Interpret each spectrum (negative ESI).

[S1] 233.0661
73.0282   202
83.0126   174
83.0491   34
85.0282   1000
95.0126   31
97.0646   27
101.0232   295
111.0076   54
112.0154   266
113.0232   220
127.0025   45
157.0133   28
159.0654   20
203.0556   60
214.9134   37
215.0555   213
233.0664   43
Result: Best ion formula, uncertain: C9H13O7-. tR 253 s. Collision energy 35.

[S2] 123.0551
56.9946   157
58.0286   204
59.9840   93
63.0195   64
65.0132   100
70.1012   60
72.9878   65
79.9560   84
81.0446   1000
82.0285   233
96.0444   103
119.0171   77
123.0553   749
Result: Losses from the precursor: C2H2O to 81.0446. The spectrum may be mixed. tR 253 s. Collision energy 35.

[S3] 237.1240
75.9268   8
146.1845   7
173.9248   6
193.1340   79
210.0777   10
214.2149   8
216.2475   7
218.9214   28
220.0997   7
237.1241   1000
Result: The ion is C12H17N2O3-. This scan alone may not settle the call. tR 260 s. Collision energy 35.

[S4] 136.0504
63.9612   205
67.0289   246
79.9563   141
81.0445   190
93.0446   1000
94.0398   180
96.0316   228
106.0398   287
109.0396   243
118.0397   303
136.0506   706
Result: Losses from the precursor: H2O to 118.0397, HCN to 109.0396, CH2O to 106.0398, HNCO to 93.0446. tR 261 s. Collision energy 35.

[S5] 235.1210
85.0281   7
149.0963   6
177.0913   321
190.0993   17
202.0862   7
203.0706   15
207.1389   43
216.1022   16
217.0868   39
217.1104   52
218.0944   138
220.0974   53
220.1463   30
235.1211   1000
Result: Losses from the precursor: NH3 to 218.0944, H2O to 217.1104. tR 262 s. Collision energy 35.

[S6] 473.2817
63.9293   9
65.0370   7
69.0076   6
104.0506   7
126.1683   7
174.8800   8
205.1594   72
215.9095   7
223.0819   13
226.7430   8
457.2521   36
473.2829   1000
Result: Best ion formula, uncertain: C28H42O4P-. This scan alone may not settle the call. Confidence 0.85. tR 265 s. Collision energy 35.
Peak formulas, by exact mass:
- 473.2829 = C28H42O4P- (precursor)
- 457.2521 = C27H38O4P- loss of CH4
- 205.1594 = C14H21O-
Chance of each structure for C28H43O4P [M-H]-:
- CC(C)(C)CC(C)(C)c1ccc(OP(=O)(O)Oc2ccc(C(C)(C)CC(C)(C)C)cc2)cc1 0.30
- bis(2,3-dibutylphenyl) hydrogen phosphate, CCCCc1cccc(OP(=O)(O)Oc2cccc(CCCC)c2CCCC)c1CCCC 0.07
- bis(2,4-ditert-butylphenyl) hydrogen phosphate, CC(C)(C)c1ccc(OP(=O)(O)Oc2ccc(C(C)(C)C)cc2C(C)(C)C)c(C(C)(C)C)c1 0.07
- bis(4-octylphenyl) hydrogen phosphate, CCCCCCCCc1ccc(OP(=O)(O)Oc2ccc(CCCCCCCC)cc2)cc1 0.06
- bis(2,6-dibutylphenyl) hydrogen phosphate, CCCCc1cccc(CCCC)c1OP(=O)(O)Oc1c(CCCC)cccc1CCCC 0.04
- other 0.46

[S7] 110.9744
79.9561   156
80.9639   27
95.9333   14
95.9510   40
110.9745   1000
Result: Reads as inorganic or metal-containing ion. Confidence 0.80. tR 266 s. Collision energy 35.

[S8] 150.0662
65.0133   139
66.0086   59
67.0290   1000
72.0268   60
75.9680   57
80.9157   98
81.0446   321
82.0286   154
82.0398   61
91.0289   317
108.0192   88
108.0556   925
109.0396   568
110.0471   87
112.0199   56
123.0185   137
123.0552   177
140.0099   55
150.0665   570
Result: Losses from the precursor: HCN to 123.0552, C2H2O to 108.0556. tR 266 s. Collision energy 35.

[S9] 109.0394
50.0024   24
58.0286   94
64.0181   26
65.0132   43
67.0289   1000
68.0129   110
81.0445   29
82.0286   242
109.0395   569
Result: Losses from the precursor: HCN to 82.0286, C2H2O to 67.0289. tR 267 s. Collision energy 35.

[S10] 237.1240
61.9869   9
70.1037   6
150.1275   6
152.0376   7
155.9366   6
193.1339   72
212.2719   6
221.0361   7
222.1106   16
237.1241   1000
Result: The ion is C12H17N2O3-. This scan alone may not settle the call. tR 282 s. Collision energy 35.

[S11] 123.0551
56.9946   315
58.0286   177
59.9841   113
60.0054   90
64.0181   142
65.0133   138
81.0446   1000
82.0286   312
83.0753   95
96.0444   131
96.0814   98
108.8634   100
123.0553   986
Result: Losses from the precursor: HCN to 96.0444, C2H2O to 81.0446. tR 283 s. Collision energy 35.

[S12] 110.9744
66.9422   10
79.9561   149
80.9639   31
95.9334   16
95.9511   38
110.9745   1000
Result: Reads as inorganic or metal-containing ion. Confidence 0.80. The spectrum may be mixed. tR 283 s. Collision energy 35.

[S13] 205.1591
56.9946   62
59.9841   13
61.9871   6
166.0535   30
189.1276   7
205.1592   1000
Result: Best ion formula, uncertain: C14H21O-. This scan alone may not settle the call. tR 283 s. Collision energy 35.

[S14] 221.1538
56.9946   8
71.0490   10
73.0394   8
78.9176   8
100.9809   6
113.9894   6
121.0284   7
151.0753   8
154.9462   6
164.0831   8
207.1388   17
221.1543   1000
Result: Best ion formula, uncertain: C14H21O2-. This scan alone may not settle the call. tR 284 s. Collision energy 35.

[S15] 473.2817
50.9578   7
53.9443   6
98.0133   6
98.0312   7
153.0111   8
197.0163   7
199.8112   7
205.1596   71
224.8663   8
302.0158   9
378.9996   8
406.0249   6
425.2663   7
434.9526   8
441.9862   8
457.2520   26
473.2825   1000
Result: Best ion formula, uncertain: C28H42O4P-. This scan alone may not settle the call. Confidence 0.72. tR 288 s. Collision energy 35.
Peak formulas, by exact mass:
- 473.2825 = C28H42O4P- (precursor)
- 457.2520 = C27H38O4P- loss of CH4
- 205.1596 = C14H21O-
Chance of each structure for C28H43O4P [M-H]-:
- CC(C)(C)CC(C)(C)c1ccc(OP(=O)(O)Oc2ccc(C(C)(C)CC(C)(C)C)cc2)cc1 0.26
- bis(2,3-dibutylphenyl) hydrogen phosphate, CCCCc1cccc(OP(=O)(O)Oc2cccc(CCCC)c2CCCC)c1CCCC 0.03
- other 0.71

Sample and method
Acquired on: Q Exactive
Material: marine particulate matter on filter
Time: 0 hours
Dose: 90 nM
Latitude and longitude as deposited: 48.15 N, 123.01 W
Treatment: 13C7,15N-labelled homarine
Method: HILIC negative mode DDA
Setting: Puget Sound seawater, 8 m depth, summer
Dataset: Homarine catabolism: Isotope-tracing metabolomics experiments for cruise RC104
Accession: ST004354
